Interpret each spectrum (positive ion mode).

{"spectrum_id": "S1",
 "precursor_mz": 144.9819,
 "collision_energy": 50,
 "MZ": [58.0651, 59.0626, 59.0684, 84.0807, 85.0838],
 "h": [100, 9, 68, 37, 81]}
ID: Reads as inorganic or metal-containing ion. A better scan would help confirm this. The spectrum may be mixed. Observed at 5.7 min.

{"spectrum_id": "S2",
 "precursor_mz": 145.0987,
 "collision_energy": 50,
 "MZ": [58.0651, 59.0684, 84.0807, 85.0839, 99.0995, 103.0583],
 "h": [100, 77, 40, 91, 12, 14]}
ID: By mass alone: 84.0807 C5H10N+, 58.0651 C3H8N+. Commonly read as 84.0807 (lysine or pipecolate immonium), though other structures fit. No formula scored well. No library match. The spectrum may be mixed. Observed at 5.7 min.

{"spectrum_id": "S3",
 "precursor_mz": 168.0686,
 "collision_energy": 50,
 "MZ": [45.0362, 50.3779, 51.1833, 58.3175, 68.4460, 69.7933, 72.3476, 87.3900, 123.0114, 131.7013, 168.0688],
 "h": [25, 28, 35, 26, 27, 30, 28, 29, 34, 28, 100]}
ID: Composition C5H14NO3S+; not identified further. A better scan would help confirm this. Much of the strong signal is not assigned to this ion. Observed at 5.7 min.

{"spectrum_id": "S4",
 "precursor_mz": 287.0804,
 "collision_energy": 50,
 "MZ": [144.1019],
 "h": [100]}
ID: Tentative composition C9H21O6P2+. A better scan would help confirm this. Much of the strong signal is not assigned to this ion. The spectrum may be mixed. Observed at 5.7 min.

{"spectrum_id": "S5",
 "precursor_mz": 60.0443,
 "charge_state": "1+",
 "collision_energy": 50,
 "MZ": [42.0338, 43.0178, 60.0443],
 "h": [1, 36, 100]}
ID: Composition C2H6NO+; not identified further. Observed at 5.7 min.
Assigned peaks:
  60.0443 C2H6NO+ (precursor)
  43.0178 C2H3O+
  42.0338 C2H4N+

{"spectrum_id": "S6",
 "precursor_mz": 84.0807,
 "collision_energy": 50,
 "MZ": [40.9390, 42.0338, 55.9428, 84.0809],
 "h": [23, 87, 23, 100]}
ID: Ion C5H10N+, likely [M+H]+ of C5H9N; structure open. Observed at 5.7 min.
Candidates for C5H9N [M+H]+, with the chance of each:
  Pentanenitrile, CCCCC#N, p=0.21
  none of these, p=0.79
Assigned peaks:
  84.0809 C5H10N+ (precursor)
  42.0338 C2H4N+

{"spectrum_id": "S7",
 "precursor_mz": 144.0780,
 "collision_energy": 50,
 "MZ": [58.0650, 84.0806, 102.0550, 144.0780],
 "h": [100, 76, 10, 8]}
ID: Tentative composition C8H11NNa+. This ion alone may not settle the call. The spectrum may be mixed. Observed at 5.7 min.
Assigned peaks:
  144.0780 C8H11NNa+ (precursor)
  84.0806 C5H10N+
  58.0650 C3H8N+

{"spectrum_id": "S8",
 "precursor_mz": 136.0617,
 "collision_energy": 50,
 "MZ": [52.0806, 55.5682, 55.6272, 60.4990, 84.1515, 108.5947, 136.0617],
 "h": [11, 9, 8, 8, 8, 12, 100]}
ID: Composition C5H6N5+; not identified further. A better scan would help confirm this. Observed at 5.7 min.

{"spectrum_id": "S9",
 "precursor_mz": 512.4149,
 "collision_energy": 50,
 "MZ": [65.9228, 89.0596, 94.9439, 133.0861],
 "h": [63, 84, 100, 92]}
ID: Ion C26H58NO8+, likely [M+NH4]+ of C26H54O8; structure open. Observed at 5.6 min.
Candidates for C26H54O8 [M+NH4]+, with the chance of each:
  Dodecylheptaglycol, CCCCCCCCCCCCOCCOCCOCCOCCOCCOCCOCCO, p=0.42
  CCCCCCOCCOCCOCCOCCOCCOCCOCCOCCCCCC, p=0.10
  CCCCCCCOCCOCCOCCOCCOCCOCCOCCOCCCCC, p=0.08
  none of these, p=0.40
Assigned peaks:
  133.0861 C6H13O3+
  89.0596 C4H9O2+

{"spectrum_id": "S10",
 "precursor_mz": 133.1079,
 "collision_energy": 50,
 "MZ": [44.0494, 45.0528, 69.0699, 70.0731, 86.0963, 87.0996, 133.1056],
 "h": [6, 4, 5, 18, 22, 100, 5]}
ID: By mass alone: 86.0963 C5H12N+, 44.0494 C2H6N+. Commonly read as 86.0963 (leucine or isoleucine immonium), though other structures fit. No formula scored well. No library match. Observed at 5.6 min.

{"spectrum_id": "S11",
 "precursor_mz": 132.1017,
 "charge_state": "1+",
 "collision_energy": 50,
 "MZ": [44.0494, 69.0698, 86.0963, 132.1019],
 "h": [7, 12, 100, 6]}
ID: Likely Leucine, CC(C)CC(N)C(=O)O or a close isomer (C6H13NO2, [M+H]+). Observed at 5.6 min.
Candidates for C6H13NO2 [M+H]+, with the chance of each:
  Leucine, CC(C)CC(N)C(=O)O, p=0.41
  none of these, p=0.59
Assigned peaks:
  132.1019 C6H14NO2+ (precursor)
  86.0963 C5H12N+
  69.0698 C5H9+
  44.0494 C2H6N+

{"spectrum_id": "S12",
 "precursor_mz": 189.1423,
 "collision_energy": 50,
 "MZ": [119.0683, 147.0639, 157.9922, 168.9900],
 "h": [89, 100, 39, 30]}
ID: Reads as siloxane background ion. A better scan would help confirm this. The spectrum may be mixed. Observed at 5.8 min.

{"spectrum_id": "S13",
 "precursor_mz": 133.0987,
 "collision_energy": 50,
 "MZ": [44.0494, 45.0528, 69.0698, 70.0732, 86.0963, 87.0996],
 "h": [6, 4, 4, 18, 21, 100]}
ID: By mass alone: 86.0963 C5H12N+, 44.0494 C2H6N+. Commonly read as 86.0963 (leucine or isoleucine immonium), though other structures fit. No formula scored well. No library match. The spectrum may be mixed. Observed at 5.6 min.

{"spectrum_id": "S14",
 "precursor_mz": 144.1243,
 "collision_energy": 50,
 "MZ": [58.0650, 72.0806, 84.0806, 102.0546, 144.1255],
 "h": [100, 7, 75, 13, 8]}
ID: Tentative composition C5H14N5+. The spectrum may be mixed. Observed at 5.7 min.
Assigned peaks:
  144.1255 C5H14N5+ (precursor)
  58.0650 C3H8N+

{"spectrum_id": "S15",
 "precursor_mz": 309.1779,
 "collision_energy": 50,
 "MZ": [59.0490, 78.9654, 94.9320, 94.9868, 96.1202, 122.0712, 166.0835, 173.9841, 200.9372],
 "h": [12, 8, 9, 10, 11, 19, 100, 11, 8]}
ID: Tentative composition C14H26N2NaO4+. This ion alone may not settle the call. Observed at 5.7 min.
Assigned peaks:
  166.0835 C7H13NNaO2+
  59.0490 C3H7O+

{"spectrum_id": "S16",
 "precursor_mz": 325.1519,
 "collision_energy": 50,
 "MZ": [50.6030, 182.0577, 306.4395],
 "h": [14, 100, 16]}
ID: Tentative composition C14H26KN2O4+. This ion alone may not settle the call. Observed at 5.6 min.
Assigned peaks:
  182.0577 C7H13KNO2+

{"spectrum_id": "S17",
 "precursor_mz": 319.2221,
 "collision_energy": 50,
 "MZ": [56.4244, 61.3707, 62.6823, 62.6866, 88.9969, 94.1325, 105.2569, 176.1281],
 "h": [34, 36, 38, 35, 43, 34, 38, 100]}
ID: Tentative composition C15H31N2O5+. Much of the strong signal is not assigned to this ion. Observed at 5.7 min.

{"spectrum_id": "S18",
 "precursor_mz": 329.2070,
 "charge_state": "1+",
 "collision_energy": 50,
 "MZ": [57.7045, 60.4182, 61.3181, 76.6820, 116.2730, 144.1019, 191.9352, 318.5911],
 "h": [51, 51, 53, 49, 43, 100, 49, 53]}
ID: Tentative composition C16H29N2O5+. A better scan would help confirm this. Much of the strong signal is not assigned to this ion. Observed at 5.7 min.

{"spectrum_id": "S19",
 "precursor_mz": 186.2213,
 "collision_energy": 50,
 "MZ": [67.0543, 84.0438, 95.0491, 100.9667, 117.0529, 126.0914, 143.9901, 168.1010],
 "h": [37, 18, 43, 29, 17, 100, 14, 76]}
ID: Tentative composition C12H28N+. A better scan would help confirm this. The spectrum may be mixed. Observed at 5.8 min.

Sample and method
Species: Homo sapiens (uninfected)
Acquired on: Thermo Orbitrap Exploris 240
Health: uninfected
Material: red blood cells
Treatment: vehicle (DMSO)
Time: 12 h
Run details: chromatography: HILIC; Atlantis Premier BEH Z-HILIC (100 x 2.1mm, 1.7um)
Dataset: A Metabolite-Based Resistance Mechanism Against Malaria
